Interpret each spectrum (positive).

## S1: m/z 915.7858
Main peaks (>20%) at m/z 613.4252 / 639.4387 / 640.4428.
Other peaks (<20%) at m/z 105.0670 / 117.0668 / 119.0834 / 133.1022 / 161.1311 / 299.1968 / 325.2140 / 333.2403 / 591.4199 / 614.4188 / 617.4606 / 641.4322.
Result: Best ion formula, uncertain: C61H103O5+. This scan alone may not settle the call. Retention 7.9 min.

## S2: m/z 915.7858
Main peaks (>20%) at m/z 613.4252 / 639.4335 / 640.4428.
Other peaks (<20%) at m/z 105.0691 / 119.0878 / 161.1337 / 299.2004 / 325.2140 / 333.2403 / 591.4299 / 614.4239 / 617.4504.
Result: Best ion formula, uncertain: C61H103O5+. This scan alone may not settle the call. Retention 7.7 min.

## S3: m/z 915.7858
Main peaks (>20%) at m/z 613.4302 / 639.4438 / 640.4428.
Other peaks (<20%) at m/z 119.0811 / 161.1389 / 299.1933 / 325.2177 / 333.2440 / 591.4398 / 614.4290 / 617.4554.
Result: Best ion formula, uncertain: C61H103O5+. This scan alone may not settle the call. Retention 7.8 min.

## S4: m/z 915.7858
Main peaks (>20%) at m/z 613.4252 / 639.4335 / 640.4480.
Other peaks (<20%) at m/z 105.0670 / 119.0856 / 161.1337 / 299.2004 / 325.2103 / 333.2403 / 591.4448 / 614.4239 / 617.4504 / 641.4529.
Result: Best ion formula, uncertain: C61H103O5+. This scan alone may not settle the call. Retention 7.7 min.

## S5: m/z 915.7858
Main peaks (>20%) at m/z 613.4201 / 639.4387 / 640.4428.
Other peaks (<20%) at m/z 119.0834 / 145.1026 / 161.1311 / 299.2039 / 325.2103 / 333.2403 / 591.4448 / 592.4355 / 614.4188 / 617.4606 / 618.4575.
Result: Best ion formula, uncertain: C61H103O5+. This scan alone may not settle the call. Retention 7.8 min.

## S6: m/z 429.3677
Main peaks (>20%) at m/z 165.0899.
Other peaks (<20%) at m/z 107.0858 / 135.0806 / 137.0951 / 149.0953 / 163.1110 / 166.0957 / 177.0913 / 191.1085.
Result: Ion C29H49O2+, likely [M+H]+ of C29H48O2; structure open. Class: Prenol lipids. Estimated probability 0.78. Retention 5.9 min.
Ranked candidates for C29H48O2 [M+H]+: Cc1c(C)c2c(c(C)c1O)CCC(C)(C=CCC(C)CCCC(C)CCCC(C)C)O2 (0.19); Cc1c(C)c2c(c(C)c1O)CCC(C)(CCCC(C)CCCC(C)CCC1CC1C)O2 (0.05); C=C(C)C(CCC(C)CCCC(C)C)CCC1(C)CCc2c(C)c(O)c(C)c(C)c2O1 (0.04); CCCCCCCCCCCCCC=CCC1(C)CCc2c(C)c(O)c(C)c(C)c2O1 (0.03); not listed (0.69)
Annotated peaks: 191.1085: C12H15O2+; 177.0913: C11H13O2+; 165.0899: C10H13O2+; 163.1110: C11H15O+; 149.0953: C10H13O+; 137.0951: C9H13O+; 135.0806: C9H11O+; 107.0858: C8H11+

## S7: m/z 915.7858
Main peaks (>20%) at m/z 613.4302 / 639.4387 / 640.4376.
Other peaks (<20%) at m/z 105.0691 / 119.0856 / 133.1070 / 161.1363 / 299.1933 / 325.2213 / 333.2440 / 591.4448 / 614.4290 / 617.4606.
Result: Best ion formula, uncertain: C61H103O5+. This scan alone may not settle the call. Retention 7.8 min.

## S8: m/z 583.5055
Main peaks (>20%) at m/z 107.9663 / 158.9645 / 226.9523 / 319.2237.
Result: Reads as inorganic or metal-containing ion. Estimated probability 0.65. Retention 6.2 min.

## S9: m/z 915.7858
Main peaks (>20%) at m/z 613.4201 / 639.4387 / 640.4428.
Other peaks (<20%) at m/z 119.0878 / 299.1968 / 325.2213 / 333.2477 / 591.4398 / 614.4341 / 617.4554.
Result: Best ion formula, uncertain: C61H103O5+. This scan alone may not settle the call. Retention 7.8 min.

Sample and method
Organism: Gambierdiscus balechii
Strain: GtoxSAM092414
Material: dinoflagellate cell extract
Method: DDA UPLC-HRMS/MS
Dataset: Global mass spectrometric analysis reveals chemical diversity of secondary metabolites and 44-methylgambierone production in Philippine Gambierdiscus strains
MassIVE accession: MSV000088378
